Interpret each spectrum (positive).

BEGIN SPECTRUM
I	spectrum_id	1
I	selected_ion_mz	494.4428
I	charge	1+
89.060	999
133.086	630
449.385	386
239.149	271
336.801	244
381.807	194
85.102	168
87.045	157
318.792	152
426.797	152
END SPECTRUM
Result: Neutral losses: C2H7N to 449.385. Fragments with one fitting formula: 89.060 C4H9O2+, 87.045 C4H7O2+, 85.102 C6H13+. Often a marker: 89.060 (polyethylene glycol unit); isomers are possible. It comes off at 6.3 min.

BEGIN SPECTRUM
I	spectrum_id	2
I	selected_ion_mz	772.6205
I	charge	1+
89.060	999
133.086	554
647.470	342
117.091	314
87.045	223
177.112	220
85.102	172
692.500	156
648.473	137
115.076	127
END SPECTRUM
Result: Fragments with one fitting formula: 117.091 C6H13O2+, 115.076 C6H11O2+, 89.060 C4H9O2+, 87.045 C4H7O2+, 85.102 C6H13+. Often a marker: 89.060 (polyethylene glycol unit); isomers are possible. It comes off at 6.3 min.

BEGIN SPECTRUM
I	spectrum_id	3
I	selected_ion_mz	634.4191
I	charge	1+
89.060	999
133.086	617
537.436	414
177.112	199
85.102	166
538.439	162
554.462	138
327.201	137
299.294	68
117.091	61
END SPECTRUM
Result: Neutral losses: SO3 to 554.462. C29H64NO11S+; most likely C29H60O11S as [M+NH4]+. No structure assigned. It comes off at 6.3 min.
Possible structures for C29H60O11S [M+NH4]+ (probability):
- CCCCCCCCCCCCCCCOCCOCCOCCOCCOCCOCCOCCOS(=O)(=O)O (in silico) 0.15
- not listed 0.85

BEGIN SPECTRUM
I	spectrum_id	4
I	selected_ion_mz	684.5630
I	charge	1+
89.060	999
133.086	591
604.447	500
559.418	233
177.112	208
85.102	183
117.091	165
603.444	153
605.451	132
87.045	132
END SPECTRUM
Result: C36H78NO10+; most likely C36H74O10 as [M+NH4]+. No structure assigned. It comes off at 6.3 min.
Possible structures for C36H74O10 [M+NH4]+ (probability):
- CCCCCCCCCCCCCCCCCCOCCOCCOCCOCCOCCOCCOCCOCCOCCO 0.44
- not listed 0.56

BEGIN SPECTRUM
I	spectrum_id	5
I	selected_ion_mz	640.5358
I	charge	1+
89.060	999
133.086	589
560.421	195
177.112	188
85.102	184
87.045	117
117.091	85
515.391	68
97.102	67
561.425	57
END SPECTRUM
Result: Tentatively CCCCCCCCCCCCCCCCCCOCCOCCOCCOCCOCCOCCOCCOCCO or a related isomer (C34H70O9, [M+NH4]+). It comes off at 6.3 min.
Possible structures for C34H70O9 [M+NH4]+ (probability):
- CCCCCCCCCCCCCCCCCCOCCOCCOCCOCCOCCOCCOCCOCCO 0.61
- not listed 0.39

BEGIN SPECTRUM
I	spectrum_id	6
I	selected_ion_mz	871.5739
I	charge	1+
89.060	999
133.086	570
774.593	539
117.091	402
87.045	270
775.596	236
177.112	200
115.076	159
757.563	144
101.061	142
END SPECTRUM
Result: Fragments with one fitting formula: 117.091 C6H13O2+, 115.076 C6H11O2+, 89.060 C4H9O2+, 87.045 C4H7O2+. Often a marker: 89.060 (polyethylene glycol unit); isomers are possible. It comes off at 6.3 min.

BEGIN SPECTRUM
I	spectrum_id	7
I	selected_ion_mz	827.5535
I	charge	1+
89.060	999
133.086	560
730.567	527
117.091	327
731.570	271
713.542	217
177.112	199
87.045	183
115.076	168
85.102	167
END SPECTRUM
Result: Fragments with one fitting formula: 117.091 C6H13O2+, 115.076 C6H11O2+, 89.060 C4H9O2+, 87.045 C4H7O2+, 85.102 C6H13+. Often a marker: 89.060 (polyethylene glycol unit); isomers are possible. It comes off at 6.3 min.

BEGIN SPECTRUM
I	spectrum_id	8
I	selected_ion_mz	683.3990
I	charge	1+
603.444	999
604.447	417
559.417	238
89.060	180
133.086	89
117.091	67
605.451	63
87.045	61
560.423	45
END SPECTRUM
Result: Neutral losses: SO3 to 603.444. C31H64NaO12S+; most likely C31H64O12S as [M+Na]+. No structure assigned. It comes off at 6.3 min.
Possible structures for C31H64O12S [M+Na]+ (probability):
- CCCCCCCCCCCCCCCOCCOCCOCCOCCOCCOCCOCCOCCOS(=O)(=O)O (in silico) 0.21
- not listed 0.79

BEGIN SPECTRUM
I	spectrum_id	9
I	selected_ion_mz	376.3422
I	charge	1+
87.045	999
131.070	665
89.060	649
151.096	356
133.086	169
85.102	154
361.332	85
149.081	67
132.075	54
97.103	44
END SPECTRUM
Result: C21H46NO4+; most likely C21H42O4 as [M+NH4]+. No structure assigned. It comes off at 6.3 min.
Possible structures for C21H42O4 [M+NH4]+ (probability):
- 2-(2-pentadecoxyethoxy)ethyl acetate, CCCCCCCCCCCCCCCOCCOCCOC(C)=O 0.34
- not listed 0.66

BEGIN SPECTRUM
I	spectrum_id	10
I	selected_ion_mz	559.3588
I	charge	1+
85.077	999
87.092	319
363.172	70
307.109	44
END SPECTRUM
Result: Fragments with one fitting formula: 87.092 C4H11N2+, 85.077 C4H9N2+. Ranked ion formulas (unconfirmed): C28H51N2O9+ 0.44. It comes off at 6.4 min.

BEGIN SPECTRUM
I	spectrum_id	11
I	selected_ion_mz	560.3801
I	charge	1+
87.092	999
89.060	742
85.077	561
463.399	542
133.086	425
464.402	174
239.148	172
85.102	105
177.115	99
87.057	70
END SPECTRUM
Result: Tentative composition C26H58NO9S+. It comes off at 6.5 min.

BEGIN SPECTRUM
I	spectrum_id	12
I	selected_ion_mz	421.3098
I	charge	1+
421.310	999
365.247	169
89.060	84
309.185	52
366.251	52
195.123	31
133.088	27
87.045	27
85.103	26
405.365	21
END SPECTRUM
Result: Neutral losses: C4H8 to 365.247. Fragments with one fitting formula: 89.060 C4H9O2+. Often a marker: 89.060 (polyethylene glycol unit); isomers are possible. It comes off at 6.6 min.

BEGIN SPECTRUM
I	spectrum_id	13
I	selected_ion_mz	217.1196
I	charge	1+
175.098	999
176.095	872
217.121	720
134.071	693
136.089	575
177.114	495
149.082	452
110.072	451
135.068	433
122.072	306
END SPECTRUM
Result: Tentative composition C10H13N6+. A better scan would help confirm this. It comes off at 6.9 min.

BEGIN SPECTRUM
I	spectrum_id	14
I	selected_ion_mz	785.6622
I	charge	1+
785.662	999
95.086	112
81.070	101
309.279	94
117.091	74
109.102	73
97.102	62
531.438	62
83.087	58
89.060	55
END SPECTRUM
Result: Tentative composition C48H90NaO6+. It comes off at 7.3 min.

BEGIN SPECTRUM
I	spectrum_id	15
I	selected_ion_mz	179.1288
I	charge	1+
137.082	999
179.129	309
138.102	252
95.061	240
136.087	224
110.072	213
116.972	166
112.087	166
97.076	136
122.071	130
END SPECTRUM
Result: Neutral losses: C3H6 to 137.082. Ion formula C9H15N4+; adduct and structure open. A better scan would help confirm this. It comes off at 7.3 min.

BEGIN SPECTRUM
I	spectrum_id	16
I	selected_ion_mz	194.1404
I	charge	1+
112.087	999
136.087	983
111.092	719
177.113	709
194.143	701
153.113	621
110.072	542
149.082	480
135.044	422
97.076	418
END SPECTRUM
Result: Neutral losses: NH3 to 177.113, C2H7N to 149.082. Fragments with one fitting formula: 153.113 C7H13N4+, 136.087 C7H10N3+, 112.087 C5H10N3+, 111.092 C6H11N2+, 110.072 C5H8N3+. Often a marker: 110.072 (histidine immonium); isomers are possible. Ranked ion formulas (unconfirmed): C9H16N5+ 0.81. It comes off at 7.4 min.

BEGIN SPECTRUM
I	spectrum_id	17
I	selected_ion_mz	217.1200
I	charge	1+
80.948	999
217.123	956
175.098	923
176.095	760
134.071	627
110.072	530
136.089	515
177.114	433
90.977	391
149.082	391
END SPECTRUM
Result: Fragments with one fitting formula: 134.071 C7H8N3+, 110.072 C5H8N3+. Often a marker: 110.072 (histidine immonium); isomers are possible. It comes off at 7.5 min.

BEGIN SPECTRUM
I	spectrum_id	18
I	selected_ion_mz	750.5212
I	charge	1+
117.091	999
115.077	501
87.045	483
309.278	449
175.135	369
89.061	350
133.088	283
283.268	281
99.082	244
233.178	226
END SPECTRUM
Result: Fragments with one fitting formula: 117.091 C6H13O2+, 87.045 C4H7O2+. It comes off at 7.5 min.

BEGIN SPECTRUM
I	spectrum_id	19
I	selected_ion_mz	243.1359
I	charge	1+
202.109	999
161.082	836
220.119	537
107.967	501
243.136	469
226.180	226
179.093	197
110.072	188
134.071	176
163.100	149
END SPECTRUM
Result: Ion formula C12H15N6+; adduct and structure open. This ion alone may not settle the call. It comes off at 7.6 min.

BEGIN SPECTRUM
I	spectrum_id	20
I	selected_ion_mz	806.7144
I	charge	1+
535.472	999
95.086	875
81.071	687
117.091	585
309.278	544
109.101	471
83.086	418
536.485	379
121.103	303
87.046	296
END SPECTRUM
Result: Fragments with one fitting formula: 117.091 C6H13O2+, 109.101 C8H13+, 95.086 C7H11+, 83.086 C6H11+, 81.071 C6H9+. It comes off at 7.6 min.

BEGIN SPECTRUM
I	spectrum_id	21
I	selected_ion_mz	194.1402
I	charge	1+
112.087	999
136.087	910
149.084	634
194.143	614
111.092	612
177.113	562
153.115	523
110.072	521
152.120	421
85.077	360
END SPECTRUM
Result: Neutral losses: NH3 to 177.113. Fragments with one fitting formula: 136.087 C7H10N3+, 112.087 C5H10N3+, 111.092 C6H11N2+, 85.077 C4H9N2+. It comes off at 7.7 min.

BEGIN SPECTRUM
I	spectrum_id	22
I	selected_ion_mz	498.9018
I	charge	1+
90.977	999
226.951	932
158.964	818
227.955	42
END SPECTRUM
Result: Reads as salt cluster ion (C7H3O10F6Na6+). It comes off at 7.7 min.

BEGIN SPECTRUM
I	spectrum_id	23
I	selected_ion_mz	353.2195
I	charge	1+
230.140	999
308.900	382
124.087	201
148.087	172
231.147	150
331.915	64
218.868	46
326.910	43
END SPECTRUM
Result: Reads as magnesium adduct ion (MgC13H35N3O4S+). It comes off at 7.8 min.

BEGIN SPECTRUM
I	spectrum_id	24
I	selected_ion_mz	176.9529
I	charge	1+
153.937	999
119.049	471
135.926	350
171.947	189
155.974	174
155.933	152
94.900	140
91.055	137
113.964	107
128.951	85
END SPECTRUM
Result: Reads as inorganic or metal-containing ion. It comes off at 7.8 min.

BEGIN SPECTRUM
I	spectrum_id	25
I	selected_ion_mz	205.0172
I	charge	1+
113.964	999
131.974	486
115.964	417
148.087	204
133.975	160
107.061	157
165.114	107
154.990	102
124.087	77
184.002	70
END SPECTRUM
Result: Reads as inorganic or metal-containing ion. A better scan would help confirm this. It comes off at 7.8 min.

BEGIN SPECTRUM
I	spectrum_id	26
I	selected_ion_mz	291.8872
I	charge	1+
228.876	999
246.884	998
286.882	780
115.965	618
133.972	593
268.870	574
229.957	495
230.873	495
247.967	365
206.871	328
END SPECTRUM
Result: Reads as inorganic or metal-containing ion. It comes off at 7.8 min.

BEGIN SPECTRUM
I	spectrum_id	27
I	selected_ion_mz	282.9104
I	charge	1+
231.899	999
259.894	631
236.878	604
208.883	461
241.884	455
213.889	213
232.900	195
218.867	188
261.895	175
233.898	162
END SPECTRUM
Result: Reads as inorganic or metal-containing ion. It comes off at 7.8 min.

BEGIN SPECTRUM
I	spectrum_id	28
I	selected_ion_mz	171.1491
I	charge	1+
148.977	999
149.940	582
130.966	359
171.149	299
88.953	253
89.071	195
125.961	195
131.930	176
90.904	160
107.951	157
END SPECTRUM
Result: Tentative composition C9H19N2O+. The call may need more than this one scan. Some main peaks are unassigned, so the spectrum may be mixed. It comes off at 7.9 min.

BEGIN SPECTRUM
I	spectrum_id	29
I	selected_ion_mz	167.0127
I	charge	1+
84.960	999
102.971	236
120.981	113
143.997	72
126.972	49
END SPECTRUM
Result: Reads as inorganic or metal-containing ion. It comes off at 7.9 min.

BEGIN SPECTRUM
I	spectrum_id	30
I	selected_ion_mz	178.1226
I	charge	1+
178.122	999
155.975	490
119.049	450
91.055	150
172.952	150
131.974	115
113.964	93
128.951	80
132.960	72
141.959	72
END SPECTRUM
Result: Neutral losses: C3H9N to 119.049. Tentative composition C11H16NO+. It comes off at 8.0 min.

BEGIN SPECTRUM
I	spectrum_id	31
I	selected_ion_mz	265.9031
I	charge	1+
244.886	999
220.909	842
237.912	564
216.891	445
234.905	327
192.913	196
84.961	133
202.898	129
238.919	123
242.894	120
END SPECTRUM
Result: Reads as inorganic or metal-containing ion. It comes off at 8.1 min.

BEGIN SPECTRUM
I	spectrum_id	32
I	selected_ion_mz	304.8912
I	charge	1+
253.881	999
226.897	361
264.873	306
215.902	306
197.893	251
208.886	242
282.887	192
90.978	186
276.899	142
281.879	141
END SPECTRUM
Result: Reads as inorganic or metal-containing ion. It comes off at 8.1 min.

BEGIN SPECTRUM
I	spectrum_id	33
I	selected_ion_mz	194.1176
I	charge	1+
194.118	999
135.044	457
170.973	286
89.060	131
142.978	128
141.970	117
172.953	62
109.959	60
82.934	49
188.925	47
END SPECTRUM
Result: Neutral losses: C3H9N to 135.044. Ion formula C11H16NO2+; adduct and structure open. It comes off at 8.4 min.

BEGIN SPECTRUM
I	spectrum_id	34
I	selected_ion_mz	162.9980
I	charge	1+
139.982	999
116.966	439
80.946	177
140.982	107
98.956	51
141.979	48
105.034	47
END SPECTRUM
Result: Reads as inorganic or metal-containing ion. It comes off at 8.4 min.

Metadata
Organism or sample type: Homo sapiens
Instrument: Q Exactive
Preparation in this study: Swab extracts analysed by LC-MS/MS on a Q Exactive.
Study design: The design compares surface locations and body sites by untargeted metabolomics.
Sample: area: left; material: skin swab
Study: MS Human habitat Group 3
